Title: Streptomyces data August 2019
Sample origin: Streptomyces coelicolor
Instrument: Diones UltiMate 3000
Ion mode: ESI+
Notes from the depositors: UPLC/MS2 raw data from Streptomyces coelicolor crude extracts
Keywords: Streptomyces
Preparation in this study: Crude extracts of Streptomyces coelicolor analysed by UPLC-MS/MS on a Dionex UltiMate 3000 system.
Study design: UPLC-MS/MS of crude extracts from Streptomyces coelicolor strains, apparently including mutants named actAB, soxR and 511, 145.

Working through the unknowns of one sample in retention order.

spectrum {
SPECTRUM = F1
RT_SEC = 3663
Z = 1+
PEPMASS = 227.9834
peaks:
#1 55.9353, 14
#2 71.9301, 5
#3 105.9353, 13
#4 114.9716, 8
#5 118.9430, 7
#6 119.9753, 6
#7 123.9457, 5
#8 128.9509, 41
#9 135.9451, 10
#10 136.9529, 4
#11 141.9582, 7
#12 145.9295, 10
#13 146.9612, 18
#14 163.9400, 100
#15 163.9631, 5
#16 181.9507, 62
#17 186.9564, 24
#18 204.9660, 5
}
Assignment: Likely inorganic or metal-containing ion.

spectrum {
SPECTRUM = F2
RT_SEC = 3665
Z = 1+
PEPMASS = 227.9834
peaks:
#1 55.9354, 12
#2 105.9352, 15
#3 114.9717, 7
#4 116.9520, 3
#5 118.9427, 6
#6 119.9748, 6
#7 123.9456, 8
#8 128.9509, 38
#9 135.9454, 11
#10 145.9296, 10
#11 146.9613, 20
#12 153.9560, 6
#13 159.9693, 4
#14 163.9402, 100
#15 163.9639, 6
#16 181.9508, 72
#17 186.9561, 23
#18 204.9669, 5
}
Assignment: Likely inorganic or metal-containing ion.

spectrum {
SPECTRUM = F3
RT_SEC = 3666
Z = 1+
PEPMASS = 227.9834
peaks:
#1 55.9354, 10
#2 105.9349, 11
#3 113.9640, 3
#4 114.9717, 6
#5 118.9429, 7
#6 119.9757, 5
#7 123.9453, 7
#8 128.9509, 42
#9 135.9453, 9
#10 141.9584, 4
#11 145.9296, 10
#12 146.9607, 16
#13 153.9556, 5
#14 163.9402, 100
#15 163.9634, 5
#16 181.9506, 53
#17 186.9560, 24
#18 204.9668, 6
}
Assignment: Likely inorganic or metal-containing ion.

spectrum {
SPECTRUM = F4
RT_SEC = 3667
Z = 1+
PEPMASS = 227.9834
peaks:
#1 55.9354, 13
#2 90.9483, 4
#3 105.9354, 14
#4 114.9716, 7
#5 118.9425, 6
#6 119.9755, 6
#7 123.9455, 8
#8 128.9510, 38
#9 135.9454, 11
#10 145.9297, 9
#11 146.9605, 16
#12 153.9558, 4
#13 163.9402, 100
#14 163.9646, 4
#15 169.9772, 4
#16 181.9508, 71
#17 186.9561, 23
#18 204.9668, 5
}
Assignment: Likely inorganic or metal-containing ion.

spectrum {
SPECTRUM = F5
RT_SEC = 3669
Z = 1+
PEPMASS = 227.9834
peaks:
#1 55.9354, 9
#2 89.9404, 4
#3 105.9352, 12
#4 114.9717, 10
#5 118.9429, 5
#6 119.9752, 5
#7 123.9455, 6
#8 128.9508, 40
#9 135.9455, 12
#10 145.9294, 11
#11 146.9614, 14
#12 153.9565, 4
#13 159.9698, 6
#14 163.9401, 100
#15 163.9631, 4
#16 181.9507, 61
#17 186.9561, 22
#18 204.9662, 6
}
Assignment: Likely inorganic or metal-containing ion.

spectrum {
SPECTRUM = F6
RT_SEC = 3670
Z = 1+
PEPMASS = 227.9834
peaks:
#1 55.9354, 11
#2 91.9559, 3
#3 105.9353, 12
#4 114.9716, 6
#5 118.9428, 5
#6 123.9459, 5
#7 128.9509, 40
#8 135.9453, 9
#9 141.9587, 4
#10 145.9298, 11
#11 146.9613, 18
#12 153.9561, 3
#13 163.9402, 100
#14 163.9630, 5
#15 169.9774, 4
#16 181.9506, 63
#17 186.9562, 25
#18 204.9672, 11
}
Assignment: Likely inorganic or metal-containing ion.

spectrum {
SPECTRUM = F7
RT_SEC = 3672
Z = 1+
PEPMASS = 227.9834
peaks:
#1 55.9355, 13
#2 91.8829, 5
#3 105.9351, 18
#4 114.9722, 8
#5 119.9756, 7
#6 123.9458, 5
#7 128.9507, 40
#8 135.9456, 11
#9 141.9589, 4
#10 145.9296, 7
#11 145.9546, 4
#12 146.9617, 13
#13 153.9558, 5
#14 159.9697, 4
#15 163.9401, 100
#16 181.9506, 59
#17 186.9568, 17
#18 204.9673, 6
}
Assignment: Likely inorganic or metal-containing ion.

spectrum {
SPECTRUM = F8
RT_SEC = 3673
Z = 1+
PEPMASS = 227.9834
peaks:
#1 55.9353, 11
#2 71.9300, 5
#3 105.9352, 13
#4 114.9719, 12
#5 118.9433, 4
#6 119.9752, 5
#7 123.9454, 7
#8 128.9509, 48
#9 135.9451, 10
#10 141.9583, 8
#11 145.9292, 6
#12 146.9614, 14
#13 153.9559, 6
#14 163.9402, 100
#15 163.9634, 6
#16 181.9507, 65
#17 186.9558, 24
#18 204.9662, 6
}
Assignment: Likely inorganic or metal-containing ion.

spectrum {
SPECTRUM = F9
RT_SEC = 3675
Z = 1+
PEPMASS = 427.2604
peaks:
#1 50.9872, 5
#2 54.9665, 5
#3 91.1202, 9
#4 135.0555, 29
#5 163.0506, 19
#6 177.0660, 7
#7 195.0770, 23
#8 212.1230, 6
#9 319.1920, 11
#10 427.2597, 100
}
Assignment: Best ion formula, uncertain: C25H35N2O4+.
Assigned peaks: 427.2597 C25H35N2O4+ precursor | 195.0770 C9H11N2O3+ | 177.0660 C9H9N2O2+ | 163.0506 C8H7N2O2+ | 135.0555 C7H7N2O+
Ranked candidates for C25H34N2O4 [M+H]+: Cc1ccc(CC(=O)Nc2cc(OCC(=O)O)ccc2N(CC(C)C)CC(C)C)cc1, p=0.14 | none of these, p=0.86

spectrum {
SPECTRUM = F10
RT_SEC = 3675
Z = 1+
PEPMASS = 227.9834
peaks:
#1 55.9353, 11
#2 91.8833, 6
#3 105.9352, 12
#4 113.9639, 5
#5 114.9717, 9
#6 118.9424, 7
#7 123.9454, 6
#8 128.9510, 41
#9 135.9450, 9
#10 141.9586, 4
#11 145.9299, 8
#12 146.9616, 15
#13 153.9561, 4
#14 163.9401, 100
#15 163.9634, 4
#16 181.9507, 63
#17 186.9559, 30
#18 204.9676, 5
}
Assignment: Likely inorganic or metal-containing ion.

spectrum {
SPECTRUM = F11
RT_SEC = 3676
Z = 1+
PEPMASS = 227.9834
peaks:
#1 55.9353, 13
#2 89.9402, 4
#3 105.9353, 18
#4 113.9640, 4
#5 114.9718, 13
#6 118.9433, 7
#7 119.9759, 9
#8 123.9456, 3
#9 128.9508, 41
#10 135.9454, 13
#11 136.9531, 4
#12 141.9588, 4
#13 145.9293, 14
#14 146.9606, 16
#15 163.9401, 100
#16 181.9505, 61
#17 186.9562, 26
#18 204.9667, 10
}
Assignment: Likely inorganic or metal-containing ion.

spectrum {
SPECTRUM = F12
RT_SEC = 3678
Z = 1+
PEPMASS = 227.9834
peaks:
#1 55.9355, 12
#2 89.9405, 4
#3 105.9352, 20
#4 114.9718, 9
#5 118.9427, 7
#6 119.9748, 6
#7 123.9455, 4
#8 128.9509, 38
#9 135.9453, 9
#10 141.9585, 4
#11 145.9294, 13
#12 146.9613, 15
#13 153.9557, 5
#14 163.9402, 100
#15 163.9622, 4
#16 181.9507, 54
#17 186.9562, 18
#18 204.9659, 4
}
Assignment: Likely inorganic or metal-containing ion.

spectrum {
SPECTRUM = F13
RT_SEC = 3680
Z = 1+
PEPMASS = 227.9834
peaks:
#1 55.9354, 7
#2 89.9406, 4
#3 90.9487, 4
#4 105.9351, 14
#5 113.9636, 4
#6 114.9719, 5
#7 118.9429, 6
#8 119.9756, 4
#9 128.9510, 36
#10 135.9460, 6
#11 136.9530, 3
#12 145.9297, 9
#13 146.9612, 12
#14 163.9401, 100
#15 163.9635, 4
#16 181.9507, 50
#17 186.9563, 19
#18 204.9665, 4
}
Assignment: Likely inorganic or metal-containing ion.

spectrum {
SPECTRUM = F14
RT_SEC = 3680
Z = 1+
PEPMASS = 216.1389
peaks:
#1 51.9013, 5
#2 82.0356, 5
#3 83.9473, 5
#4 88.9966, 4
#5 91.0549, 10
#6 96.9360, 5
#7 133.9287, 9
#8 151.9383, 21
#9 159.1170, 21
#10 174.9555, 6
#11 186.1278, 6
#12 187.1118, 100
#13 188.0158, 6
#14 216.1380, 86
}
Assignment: Composition C14H18NO+; not identified further. This scan alone may not settle the call.
Assigned peaks: 216.1380 C14H18NO+ precursor | 187.1118 C13H15O+ loss of CH3N | 186.1278 C13H16N+ loss of CH2O | 159.1170 C12H15+ loss of C2H3NO | 91.0549 C7H7+ loss of C7H11NO

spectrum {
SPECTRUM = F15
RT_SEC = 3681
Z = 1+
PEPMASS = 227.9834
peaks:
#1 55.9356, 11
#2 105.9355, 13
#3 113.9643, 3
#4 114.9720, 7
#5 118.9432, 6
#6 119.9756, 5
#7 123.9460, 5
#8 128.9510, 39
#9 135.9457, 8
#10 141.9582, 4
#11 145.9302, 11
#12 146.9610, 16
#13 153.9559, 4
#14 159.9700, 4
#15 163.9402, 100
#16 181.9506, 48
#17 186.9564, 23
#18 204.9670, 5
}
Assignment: Likely inorganic or metal-containing ion.
